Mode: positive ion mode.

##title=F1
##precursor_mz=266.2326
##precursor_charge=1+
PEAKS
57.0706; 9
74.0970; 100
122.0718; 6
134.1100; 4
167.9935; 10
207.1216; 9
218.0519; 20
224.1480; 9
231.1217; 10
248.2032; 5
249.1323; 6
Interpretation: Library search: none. Formula: undetermined. Low-mass fragments fit 122.0718 C6H8N3+, 74.0970 C4H12N+. It comes off at 161 s.

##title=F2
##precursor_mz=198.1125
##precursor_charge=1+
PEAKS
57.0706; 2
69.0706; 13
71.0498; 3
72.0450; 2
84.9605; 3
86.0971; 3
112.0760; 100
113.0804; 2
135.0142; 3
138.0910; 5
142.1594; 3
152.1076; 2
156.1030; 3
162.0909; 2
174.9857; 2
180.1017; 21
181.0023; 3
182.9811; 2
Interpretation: Likely formula C10H15NO3 ([M+H]+, ion C10H16NO3+). It comes off at 169 s.
Peak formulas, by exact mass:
- 69.0706: C5H9+
- 112.0760: C6H10NO+ loss of C4H6O2
- 138.0910: C8H12NO+ loss of C2H4O2
- 180.1017: C10H14NO2+ loss of H2O

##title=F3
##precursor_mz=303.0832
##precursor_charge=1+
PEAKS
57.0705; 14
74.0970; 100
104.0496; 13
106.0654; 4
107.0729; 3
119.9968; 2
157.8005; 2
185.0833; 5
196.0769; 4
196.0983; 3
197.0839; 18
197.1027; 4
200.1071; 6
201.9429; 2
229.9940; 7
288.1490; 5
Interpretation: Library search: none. Formula: undetermined. Low-mass fragments fit 74.0970 C4H12N+, 57.0705 C4H9+. It comes off at 146 s.

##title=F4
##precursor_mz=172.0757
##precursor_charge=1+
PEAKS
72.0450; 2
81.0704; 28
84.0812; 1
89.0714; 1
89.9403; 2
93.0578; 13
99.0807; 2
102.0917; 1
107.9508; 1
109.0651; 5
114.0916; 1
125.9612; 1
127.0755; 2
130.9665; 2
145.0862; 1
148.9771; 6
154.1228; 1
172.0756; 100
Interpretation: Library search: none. Formula candidates: C11H10NO+ (score 0.94, explains 46%). Low-mass fragments fit 81.0704 C6H9+, 72.0450 C3H6NO+. It comes off at 168 s.

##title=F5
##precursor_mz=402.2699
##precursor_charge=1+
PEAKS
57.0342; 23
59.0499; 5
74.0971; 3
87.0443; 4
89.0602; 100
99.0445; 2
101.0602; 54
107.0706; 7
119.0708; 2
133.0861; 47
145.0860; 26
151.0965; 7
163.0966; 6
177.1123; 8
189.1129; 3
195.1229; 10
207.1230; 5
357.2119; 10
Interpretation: Likely formula C17H36O9 ([M+NH4]+, ion C17H40NO9+). This scan alone may not settle the call. It comes off at 134 s.
Peak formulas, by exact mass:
- 57.0342: C3H5O+
- 59.0499: C3H7O+
- 87.0443: C4H7O2+
- 89.0602: C4H9O2+
- 101.0602: C5H9O2+
- 107.0706: C4H11O3+
- 133.0861: C6H13O3+
- 145.0860: C7H13O3+
- 151.0965: C6H15O4+
- 163.0966: C7H15O4+
- 177.1123: C8H17O4+
- 195.1229: C8H19O5+
- 207.1230: C9H19O5+
- 357.2119: C15H33O9+ loss of C2H7N

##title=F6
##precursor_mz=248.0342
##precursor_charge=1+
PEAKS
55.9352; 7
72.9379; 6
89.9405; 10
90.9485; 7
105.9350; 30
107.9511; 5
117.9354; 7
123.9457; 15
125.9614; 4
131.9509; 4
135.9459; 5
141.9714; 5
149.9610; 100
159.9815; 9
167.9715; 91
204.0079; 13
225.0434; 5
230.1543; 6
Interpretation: Likely inorganic or metal-containing ion. It comes off at 142 s.

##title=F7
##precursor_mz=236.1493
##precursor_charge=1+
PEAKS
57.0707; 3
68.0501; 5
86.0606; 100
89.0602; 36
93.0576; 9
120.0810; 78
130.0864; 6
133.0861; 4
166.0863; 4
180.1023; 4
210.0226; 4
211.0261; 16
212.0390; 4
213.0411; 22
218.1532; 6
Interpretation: Tentative composition C10H22NO5+. It comes off at 144 s.
Ranked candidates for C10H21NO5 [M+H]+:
- N-[2-[2-[2-(2-hydroxyethoxy)ethoxy]ethoxy]ethyl]acetamide, CC(=O)NCCOCCOCCOCCO 15%
- 1,5,8,11,14-pentaoxa-2-azacyclohexadecane, C1COCCOCCOCCOCCON1 3%
- something else 82%
Peak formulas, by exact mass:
- 68.0501: C4H6N+
- 86.0606: C4H8NO+
- 89.0602: C4H9O2+
- 120.0810: C8H10N+
- 130.0864: C6H12NO2+
- 133.0861: C6H13O3+

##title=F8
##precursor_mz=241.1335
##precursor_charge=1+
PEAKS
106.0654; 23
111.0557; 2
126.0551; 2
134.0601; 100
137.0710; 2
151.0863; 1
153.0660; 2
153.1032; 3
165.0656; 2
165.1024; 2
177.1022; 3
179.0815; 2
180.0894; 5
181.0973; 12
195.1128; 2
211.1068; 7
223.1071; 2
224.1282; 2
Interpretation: Likely formula C15H16N2O ([M+H]+, ion C15H17N2O+). It comes off at 159 s.
Ranked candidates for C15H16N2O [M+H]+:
- 1,3-Dimethyl-1,3-diphenylurea, CN(C(=O)N(C)c1ccccc1)c1ccccc1 37%
- something else 63%
Peak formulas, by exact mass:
- 106.0654: C7H8N+
- 134.0601: C8H8NO+

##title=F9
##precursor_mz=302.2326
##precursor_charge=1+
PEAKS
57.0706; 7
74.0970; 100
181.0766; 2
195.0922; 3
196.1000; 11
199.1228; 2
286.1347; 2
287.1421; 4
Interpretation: Tentative composition C16H32NO4+. It comes off at 166 s.
Peak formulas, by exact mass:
- 57.0706: C4H9+
- 74.0970: C4H12N+

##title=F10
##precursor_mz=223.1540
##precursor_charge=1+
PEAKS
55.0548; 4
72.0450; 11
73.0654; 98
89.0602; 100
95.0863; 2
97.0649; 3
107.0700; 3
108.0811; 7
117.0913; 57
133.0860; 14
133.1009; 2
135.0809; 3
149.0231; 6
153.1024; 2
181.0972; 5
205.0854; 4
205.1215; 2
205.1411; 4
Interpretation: Likely 3,6,9,12-Tetraoxatetradecan-1-ol, CCOCCOCCOCCOCCO (C10H22O5, [M+H]+). Likely class: Organooxygen compounds. It comes off at 163 s.
Ranked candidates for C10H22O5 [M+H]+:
- 3,6,9,12-Tetraoxatetradecan-1-ol, CCOCCOCCOCCOCCO 79%
- something else 21%
Peak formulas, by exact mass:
- 73.0654: C4H9O+
- 89.0602: C4H9O2+
- 117.0913: C6H13O2+
- 133.0860: C6H13O3+ loss of C4H10O2

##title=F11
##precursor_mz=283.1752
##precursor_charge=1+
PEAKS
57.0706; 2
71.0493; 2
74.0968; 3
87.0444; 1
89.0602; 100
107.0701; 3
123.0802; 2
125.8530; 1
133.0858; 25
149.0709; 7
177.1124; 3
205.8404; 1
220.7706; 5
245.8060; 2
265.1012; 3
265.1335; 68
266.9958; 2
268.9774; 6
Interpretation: [M+H]+ of C12H26O7; a weak lead is Hexaethylene glycol, OCCOCCOCCOCCOCCOCCO or something close to it. Likely class: Organooxygen compounds. It comes off at 139 s.
Ranked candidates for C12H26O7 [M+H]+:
- Hexaethylene glycol, OCCOCCOCCOCCOCCOCCO 44%
- something else 56%
Peak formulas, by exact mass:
- 89.0602: C4H9O2+
- 133.0858: C6H13O3+

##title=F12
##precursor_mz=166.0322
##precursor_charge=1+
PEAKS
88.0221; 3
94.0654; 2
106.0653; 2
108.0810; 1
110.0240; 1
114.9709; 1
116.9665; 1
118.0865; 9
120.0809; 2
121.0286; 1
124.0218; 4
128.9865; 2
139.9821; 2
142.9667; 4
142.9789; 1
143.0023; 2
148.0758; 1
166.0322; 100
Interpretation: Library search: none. Formula: undetermined. Precursor loses C2H2O to 124.0218. Low-mass fragments fit 106.0653 C7H8N+, 94.0654 C6H8N+. It comes off at 191 s.

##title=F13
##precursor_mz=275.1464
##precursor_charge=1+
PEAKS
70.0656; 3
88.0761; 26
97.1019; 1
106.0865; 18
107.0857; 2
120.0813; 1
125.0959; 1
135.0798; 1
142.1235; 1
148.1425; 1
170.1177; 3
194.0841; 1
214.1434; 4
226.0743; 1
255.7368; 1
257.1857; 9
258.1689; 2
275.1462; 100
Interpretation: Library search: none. Formula: undetermined. Low-mass fragments fit 170.1177 C9H16NO2+, 107.0857 C8H11+, 106.0865 C4H12NO2+, 88.0761 C4H10NO+, 70.0656 C4H8N+. It comes off at 151 s.

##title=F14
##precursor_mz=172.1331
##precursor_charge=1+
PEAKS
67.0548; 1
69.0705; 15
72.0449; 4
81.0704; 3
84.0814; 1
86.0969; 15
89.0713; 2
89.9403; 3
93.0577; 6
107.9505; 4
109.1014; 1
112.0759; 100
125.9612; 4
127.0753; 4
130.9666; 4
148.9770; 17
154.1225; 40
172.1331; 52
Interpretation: Likely formula C9H17NO2 ([M+H]+, ion C9H18NO2+). It comes off at 180 s.
Peak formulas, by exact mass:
- 69.0705: C5H9+
- 72.0449: C3H6NO+
- 86.0969: C5H12N+ loss of C4H6O2
- 112.0759: C6H10NO+ loss of C3H8O
- 127.0753: C7H11O2+ loss of C2H7N
- 154.1225: C9H16NO+ loss of H2O
- 172.1331: precursor

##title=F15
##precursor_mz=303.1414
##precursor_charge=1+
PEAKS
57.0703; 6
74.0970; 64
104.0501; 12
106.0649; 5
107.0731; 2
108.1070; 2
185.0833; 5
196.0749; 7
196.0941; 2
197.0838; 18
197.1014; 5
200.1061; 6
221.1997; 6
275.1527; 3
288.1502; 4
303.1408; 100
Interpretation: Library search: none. Formula: undetermined. Low-mass fragments fit 104.0501 C7H6N+, 74.0970 C4H12N+, 57.0703 C4H9+. It comes off at 143 s.

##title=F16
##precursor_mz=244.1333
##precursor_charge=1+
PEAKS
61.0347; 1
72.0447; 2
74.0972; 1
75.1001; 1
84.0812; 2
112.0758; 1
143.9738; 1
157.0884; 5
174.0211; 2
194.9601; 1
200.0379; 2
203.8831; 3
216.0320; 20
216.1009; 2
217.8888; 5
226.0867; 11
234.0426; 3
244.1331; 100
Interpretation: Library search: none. Formula: undetermined. Low-mass fragments fit 112.0758 C6H10NO+, 84.0812 C5H10N+, 72.0447 C3H6NO+. It comes off at 134 s.

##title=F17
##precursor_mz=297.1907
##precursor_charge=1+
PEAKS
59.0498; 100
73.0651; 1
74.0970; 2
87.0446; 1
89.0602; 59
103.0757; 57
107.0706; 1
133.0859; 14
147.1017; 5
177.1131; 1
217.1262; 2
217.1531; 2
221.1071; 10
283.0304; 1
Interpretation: Tentatively hexaethylene glycol monomethyl ether, COCCOCCOCCOCCOCCOCCO (C13H28O7, [M+H]+). It comes off at 172 s.
Ranked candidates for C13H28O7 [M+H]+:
- hexaethylene glycol monomethyl ether, COCCOCCOCCOCCOCCOCCO 69%
- something else 31%
Peak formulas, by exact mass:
- 59.0498: C3H7O+
- 89.0602: C4H9O2+
- 103.0757: C5H11O2+
- 133.0859: C6H13O3+
- 147.1017: C7H15O3+

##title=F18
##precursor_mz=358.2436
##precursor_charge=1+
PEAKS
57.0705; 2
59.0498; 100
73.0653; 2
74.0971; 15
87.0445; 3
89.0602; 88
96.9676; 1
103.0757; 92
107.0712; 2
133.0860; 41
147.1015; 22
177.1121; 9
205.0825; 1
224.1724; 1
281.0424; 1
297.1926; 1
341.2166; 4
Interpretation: Likely COCCOCCOCCOCCOCCOCCOCCO (C15H32O8, [M+NH4]+). Likely class: Organooxygen compounds. It comes off at 192 s.
Ranked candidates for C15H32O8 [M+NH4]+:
- COCCOCCOCCOCCOCCOCCOCCO 78%
- something else 22%
Peak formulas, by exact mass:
- 59.0498: C3H7O+
- 89.0602: C4H9O2+
- 103.0757: C5H11O2+
- 133.0860: C6H13O3+
- 147.1015: C7H15O3+
- 177.1121: C8H17O4+

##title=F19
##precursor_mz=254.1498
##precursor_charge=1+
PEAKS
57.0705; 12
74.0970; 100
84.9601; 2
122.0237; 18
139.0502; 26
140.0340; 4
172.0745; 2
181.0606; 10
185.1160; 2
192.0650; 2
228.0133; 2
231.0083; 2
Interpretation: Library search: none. Formula candidates: C12H20N3O3+ (score 0.60, explains 58%). Top candidate: [M+H]+ of C12H19N3O3. Under C12H20N3O3+: peaks explained: 181.0606 C8H9N2O3+, 139.0502 C6H7N2O2+, 122.0237 C6H4NO2+, 74.0970 C4H12N+, 57.0705 C4H9+. It comes off at 153 s.

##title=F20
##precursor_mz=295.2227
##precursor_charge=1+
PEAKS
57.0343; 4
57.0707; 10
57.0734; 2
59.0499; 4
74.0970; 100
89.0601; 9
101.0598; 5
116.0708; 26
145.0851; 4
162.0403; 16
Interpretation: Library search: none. Formula candidates: C13H31N2O5+ (score 0.35, explains 70%). Low-mass fragments fit 101.0598 C5H9O2+, 89.0601 C4H9O2+, 74.0970 C4H12N+. It comes off at 159 s.

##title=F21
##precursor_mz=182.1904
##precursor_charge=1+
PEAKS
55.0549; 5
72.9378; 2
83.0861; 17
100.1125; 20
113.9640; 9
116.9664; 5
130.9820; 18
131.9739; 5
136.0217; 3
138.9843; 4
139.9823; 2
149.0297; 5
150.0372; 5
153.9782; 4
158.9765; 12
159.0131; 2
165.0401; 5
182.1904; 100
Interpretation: Composition C12H24N+; not identified further. It comes off at 191 s.

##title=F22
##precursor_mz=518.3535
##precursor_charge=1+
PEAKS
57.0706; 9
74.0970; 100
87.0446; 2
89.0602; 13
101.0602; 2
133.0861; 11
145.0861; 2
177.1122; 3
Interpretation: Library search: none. Formula: undetermined. Low-mass fragments fit 133.0861 C6H13O3+, 89.0602 C4H9O2+, 74.0970 C4H12N+. It comes off at 175 s.

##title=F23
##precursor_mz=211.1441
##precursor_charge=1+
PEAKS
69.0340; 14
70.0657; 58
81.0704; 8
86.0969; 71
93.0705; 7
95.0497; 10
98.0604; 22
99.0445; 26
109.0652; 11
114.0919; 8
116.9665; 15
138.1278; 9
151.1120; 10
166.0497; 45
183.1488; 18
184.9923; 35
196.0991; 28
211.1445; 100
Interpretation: [M+H]+ of C11H18N2O2; probably Cyclo(proline-leucine), CC(C)CC1NC(=O)C2CCCN2C1=O or a near isomer. Likely class: Carboxylic acids and derivatives. It comes off at 152 s.
Ranked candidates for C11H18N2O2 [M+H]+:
- Cyclo(proline-leucine), CC(C)CC1NC(=O)C2CCCN2C1=O 77%
- something else 23%
Peak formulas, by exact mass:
- 69.0340: C4H5O+
- 70.0657: C4H8N+
- 81.0704: C6H9+
- 86.0969: C5H12N+
- 93.0705: C7H9+
- 95.0497: C6H7O+
- 98.0604: C5H8NO+
- 99.0445: C5H7O2+
- 109.0652: C7H9O+
- 114.0919: C6H12NO+ loss of C5H7NO
- 138.1278: C9H16N+ loss of C2H3NO2
- 151.1120: C10H15O+ loss of CH4N2O
- 183.1488: C10H19N2O+ loss of CO
- 211.1445: precursor

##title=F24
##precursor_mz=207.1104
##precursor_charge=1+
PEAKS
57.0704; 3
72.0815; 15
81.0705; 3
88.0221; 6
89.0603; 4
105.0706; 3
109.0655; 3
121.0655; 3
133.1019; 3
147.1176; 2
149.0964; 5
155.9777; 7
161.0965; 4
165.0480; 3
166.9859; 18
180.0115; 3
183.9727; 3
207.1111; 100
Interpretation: Composition C9H16N2NaO2+; not identified further. Another ion of the same compound would help confirm this. It comes off at 157 s.

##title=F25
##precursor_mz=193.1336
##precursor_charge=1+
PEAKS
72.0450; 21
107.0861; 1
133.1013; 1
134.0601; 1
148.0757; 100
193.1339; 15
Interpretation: Likely formula C11H16N2O ([M+H]+, ion C11H17N2O+). It comes off at 192 s.
Peak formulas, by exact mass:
- 72.0450: C3H6NO+
- 148.0757: C9H10NO+ loss of C2H7N
- 193.1339: precursor

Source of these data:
MS platform: Q Exactive HF
Preparation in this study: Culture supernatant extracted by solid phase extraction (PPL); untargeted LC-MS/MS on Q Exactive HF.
Extract: solid phase extraction (PPL)
Material: culture supernatant
Project: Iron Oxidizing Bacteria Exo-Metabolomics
